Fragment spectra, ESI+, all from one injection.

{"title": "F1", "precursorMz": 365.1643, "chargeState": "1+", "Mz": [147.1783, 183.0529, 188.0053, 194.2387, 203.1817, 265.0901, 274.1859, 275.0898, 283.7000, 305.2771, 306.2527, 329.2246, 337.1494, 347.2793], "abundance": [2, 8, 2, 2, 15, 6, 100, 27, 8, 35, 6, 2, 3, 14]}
Best ion formula, uncertain: C12H29O12+. This ion alone may not settle the call. Much of the strong signal is not assigned to this ion. It comes off at 12.2 min. CE 35.

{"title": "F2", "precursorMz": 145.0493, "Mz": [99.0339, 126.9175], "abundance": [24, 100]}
Best ion formula, uncertain: C6H9O4+. Much of the strong signal is not assigned to this ion. The spectrum may be mixed. It comes off at 15.7 min. CE 35.

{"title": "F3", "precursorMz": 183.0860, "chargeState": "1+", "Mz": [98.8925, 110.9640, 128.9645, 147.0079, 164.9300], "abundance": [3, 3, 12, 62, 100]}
Best ion formula, uncertain: C6H15O6+. Much of the strong signal is not assigned to this ion. It comes off at 13.3 min. CE 35.

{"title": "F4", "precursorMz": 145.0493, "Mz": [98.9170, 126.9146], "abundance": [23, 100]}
Best ion formula, uncertain: C6H9O4+. This scan alone may not settle the call. Much of the strong signal is not assigned to this ion. The spectrum may be mixed. It comes off at 15.7 min. CE 35.

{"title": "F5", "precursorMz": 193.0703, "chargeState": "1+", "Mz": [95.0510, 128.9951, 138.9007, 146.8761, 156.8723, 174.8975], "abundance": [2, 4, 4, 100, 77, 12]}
Best ion formula, uncertain: C7H13O6+. This scan alone may not settle the call. Much of the strong signal is not assigned to this ion. The spectrum may be mixed. It comes off at 13.4 min. CE 35.

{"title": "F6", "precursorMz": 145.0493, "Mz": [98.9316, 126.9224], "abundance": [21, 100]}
Best ion formula, uncertain: C6H9O4+. Much of the strong signal is not assigned to this ion. The spectrum may be mixed. It comes off at 16.4 min. CE 35.

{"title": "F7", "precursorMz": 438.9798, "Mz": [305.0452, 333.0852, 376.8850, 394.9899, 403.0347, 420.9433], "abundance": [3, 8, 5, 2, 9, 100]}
Reads as inorganic or metal-containing ion. This scan alone may not settle the call. It comes off at 15.3 min. CE 35.

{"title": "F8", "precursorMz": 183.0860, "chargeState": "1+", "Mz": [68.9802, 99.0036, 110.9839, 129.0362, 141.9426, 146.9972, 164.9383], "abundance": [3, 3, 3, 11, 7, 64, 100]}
Reads as inorganic or metal-containing ion. This scan alone may not settle the call. It comes off at 16.2 min. CE 35.

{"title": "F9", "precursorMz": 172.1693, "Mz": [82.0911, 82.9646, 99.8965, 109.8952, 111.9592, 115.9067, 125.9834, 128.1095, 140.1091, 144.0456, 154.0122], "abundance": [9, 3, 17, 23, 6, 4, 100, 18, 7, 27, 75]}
Best ion formula, uncertain: C10H22NO+. Much of the strong signal is not assigned to this ion. It comes off at 16.2 min. CE 35.

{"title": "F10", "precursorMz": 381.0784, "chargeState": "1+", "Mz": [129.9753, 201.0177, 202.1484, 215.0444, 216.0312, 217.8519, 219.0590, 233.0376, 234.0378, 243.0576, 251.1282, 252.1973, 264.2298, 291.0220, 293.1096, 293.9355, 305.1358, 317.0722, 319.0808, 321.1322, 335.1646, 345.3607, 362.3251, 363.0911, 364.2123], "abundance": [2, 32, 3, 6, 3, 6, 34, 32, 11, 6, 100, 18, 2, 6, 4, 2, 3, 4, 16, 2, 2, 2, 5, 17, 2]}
Formula candidates: C13H23N2O5P2S+ 0.25. It comes off at 14.2 min. CE 35.

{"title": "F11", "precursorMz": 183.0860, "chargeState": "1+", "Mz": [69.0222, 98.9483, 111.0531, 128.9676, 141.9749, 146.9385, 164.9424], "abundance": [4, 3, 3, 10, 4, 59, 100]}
Best ion formula, uncertain: C6H15O6+. This scan alone may not settle the call. Much of the strong signal is not assigned to this ion. It comes off at 14.5 min. CE 35.

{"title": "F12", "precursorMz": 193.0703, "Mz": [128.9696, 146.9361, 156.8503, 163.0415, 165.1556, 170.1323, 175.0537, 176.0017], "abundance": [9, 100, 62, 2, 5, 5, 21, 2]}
Best ion formula, uncertain: C7H13O6+. This scan alone may not settle the call. Much of the strong signal is not assigned to this ion. It comes off at 14.2 min. CE 35.

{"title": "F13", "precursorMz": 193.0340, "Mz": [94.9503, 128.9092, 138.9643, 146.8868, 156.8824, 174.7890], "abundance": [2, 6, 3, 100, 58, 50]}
Reads as inorganic or metal-containing ion. The spectrum may be mixed. It comes off at 16.0 min. CE 35.

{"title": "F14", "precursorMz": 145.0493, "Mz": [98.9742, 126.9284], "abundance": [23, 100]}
Best ion formula, uncertain: C6H9O4+. This scan alone may not settle the call. Much of the strong signal is not assigned to this ion. It comes off at 15.7 min. CE 35.

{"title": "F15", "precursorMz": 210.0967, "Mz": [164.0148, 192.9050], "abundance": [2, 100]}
Best ion formula, uncertain: C7H16NO6+. This ion alone may not settle the call. Much of the strong signal is not assigned to this ion. The spectrum may be mixed. It comes off at 13.6 min. CE 35.

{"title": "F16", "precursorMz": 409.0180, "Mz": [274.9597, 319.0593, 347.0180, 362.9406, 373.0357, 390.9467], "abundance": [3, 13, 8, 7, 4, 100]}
Reads as inorganic or metal-containing ion. This scan alone may not settle the call. The spectrum may be mixed. It comes off at 15.5 min. CE 35.

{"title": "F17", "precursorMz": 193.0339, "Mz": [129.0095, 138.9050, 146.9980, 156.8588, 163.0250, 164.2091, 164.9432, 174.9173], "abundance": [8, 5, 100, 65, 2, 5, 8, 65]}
Reads as inorganic or metal-containing ion. This scan alone may not settle the call. The spectrum may be mixed. It comes off at 15.4 min. CE 35.

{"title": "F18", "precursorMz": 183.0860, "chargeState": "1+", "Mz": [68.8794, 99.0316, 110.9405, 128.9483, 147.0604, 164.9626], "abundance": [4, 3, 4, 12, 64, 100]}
Best ion formula, uncertain: C6H15O6+. This scan alone may not settle the call. Much of the strong signal is not assigned to this ion. The spectrum may be mixed. It comes off at 12.7 min. CE 35.

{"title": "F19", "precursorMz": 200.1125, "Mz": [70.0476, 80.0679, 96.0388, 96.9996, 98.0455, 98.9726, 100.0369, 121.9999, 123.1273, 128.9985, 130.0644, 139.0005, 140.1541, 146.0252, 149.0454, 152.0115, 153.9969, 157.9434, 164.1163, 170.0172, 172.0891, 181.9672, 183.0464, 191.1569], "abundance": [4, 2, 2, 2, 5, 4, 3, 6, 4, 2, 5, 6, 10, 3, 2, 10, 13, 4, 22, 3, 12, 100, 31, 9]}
Best ion formula, uncertain: C6H18NO6+. This ion alone may not settle the call. Much of the strong signal is not assigned to this ion. It comes off at 12.3 min. CE 35.

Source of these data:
Listed for the study as a whole: Petroselinum crispum, blank sample
Instrument: LTQ-FT (Thermo Fisher Scientific)
This injection: cultivar: Paramount; tissue: shoot; organism: Petroselinum crispum; treatment: greenhouse grown
Title: LC-MS analysis of parsley
Accession: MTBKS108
